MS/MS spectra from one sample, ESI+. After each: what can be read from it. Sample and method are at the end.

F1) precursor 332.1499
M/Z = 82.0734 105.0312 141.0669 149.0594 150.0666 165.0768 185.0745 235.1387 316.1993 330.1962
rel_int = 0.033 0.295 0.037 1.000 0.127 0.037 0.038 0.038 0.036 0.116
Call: The ion is C18H22NO5+. A better scan would help confirm this. Retention time: 4.3 min.
Assigned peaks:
  150.0666 C9H10O2+•
  149.0594 C9H9O2+

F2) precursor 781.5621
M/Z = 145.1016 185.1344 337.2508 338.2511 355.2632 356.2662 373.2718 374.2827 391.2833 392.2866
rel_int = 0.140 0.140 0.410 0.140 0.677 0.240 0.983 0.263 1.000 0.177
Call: The ion is C48H77O8+. Retention time: 4.3 min.

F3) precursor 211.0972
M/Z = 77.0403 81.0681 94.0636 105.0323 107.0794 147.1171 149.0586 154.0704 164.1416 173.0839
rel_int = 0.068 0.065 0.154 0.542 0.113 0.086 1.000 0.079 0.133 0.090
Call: The ion is C11H15O4+. A better scan would help confirm this. Retention time: 4.3 min.

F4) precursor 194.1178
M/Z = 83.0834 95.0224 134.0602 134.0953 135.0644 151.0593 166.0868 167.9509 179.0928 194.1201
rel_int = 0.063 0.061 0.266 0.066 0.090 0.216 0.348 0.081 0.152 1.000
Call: Neutral losses: C2H4 to 166.0868, C2H4O2 to 134.0953. Retention time: 4.3 min.

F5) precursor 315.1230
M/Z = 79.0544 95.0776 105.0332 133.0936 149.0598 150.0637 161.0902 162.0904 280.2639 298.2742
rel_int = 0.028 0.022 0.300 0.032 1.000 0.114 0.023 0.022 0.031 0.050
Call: [M+H]+ of C18H18O5; a weak lead is Diethylene glycol dibenzoate, O=C(OCCOCCOC(=O)c1ccccc1)c1ccccc1 or something close to it. A better scan would help confirm this. Retention time: 4.2 min.
Assigned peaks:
  149.0598 C9H9O2+
  105.0332 C7H5O+
Candidates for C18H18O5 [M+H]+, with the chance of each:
  0.46 Diethylene glycol dibenzoate, O=C(OCCOCCOC(=O)c1ccccc1)c1ccccc1
  0.54 not listed

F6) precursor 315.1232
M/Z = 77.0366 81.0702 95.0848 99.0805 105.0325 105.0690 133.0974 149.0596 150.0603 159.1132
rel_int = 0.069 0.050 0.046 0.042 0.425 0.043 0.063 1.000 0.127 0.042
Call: [M+H]+ of C18H18O5; a weak lead is Diethylene glycol dibenzoate, O=C(OCCOCCOC(=O)c1ccccc1)c1ccccc1 or something close to it. A better scan would help confirm this. Retention time: 4.3 min.
Assigned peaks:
  149.0596 C9H9O2+
  105.0690 C8H9+
  105.0325 C7H5O+
  99.0805 C6H11O+
  95.0848 C7H11+
  81.0702 C6H9+
Candidates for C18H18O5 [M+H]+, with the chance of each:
  0.39 Diethylene glycol dibenzoate, O=C(OCCOCCOC(=O)c1ccccc1)c1ccccc1
  0.61 not listed

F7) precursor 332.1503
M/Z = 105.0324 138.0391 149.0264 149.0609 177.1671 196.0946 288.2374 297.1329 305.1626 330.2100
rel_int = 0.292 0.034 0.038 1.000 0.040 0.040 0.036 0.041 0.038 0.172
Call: The ion is C18H22NO5+. A better scan would help confirm this. Retention time: 4.3 min.

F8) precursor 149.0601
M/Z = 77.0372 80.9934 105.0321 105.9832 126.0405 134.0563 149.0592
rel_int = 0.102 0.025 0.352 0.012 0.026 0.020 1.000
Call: Tentatively Cinnamic acid, O=C(O)C=Cc1ccccc1 (C9H8O2, [M+H]+). Retention time: 4.2 min.

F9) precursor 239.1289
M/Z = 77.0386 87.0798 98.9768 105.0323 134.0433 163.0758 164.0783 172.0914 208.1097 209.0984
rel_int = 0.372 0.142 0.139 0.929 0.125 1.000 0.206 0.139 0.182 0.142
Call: The ion is C13H19O4+. A better scan would help confirm this. Retention time: 4.3 min.

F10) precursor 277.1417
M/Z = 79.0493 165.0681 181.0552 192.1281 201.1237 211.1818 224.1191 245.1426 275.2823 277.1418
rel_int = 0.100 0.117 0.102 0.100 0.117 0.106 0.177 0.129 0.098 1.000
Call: Tentative composition C14H22NaO4+. A better scan would help confirm this. Retention time: 4.2 min.

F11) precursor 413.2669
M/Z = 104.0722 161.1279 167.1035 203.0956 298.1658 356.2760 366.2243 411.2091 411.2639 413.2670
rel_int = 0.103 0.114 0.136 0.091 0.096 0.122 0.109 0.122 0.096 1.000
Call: Tentative composition C24H38NaO4+. Retention time: 4.3 min.

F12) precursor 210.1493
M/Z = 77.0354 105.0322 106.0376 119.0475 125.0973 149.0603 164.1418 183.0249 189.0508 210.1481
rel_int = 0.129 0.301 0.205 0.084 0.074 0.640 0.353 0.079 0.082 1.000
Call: Tentative composition C12H20NO2+. Retention time: 4.3 min.

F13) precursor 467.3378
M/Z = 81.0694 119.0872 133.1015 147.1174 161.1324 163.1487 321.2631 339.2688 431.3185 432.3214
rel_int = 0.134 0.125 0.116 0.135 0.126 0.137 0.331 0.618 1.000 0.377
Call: Likely formula C27H46O6 ([M+H]+, ion C27H47O6+). Retention time: 4.2 min.

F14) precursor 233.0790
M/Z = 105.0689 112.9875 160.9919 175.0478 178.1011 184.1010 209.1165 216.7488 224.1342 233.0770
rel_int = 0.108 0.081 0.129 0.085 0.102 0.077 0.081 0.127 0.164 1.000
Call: Tentative composition C11H14NaO4+. A better scan would help confirm this. Retention time: 4.2 min.

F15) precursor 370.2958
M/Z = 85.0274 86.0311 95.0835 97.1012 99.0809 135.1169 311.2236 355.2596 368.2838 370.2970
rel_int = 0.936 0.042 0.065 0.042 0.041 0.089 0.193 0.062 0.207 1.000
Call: Tentative composition C21H40NO4+. Retention time: 4.3 min.
Assigned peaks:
  370.2970 precursor
  135.1169 C10H15+
  99.0809 C6H11O+
  97.1012 C7H13+
  85.0274 C4H5O2+

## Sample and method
Source: Homo sapiens
Mass spectrometer: maXis
Preparation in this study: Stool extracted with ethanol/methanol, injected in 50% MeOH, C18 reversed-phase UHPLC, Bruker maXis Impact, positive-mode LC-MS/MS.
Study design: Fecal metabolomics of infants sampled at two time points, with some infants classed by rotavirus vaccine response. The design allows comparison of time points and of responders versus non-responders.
This injection: extract: ethanol extraction; material: stool; recent antibiotic use: <6 months; clinical group: rotavirus vaccine non-responder
Data set: CMI - UVA Fecal Metabolomics 10.11.2018
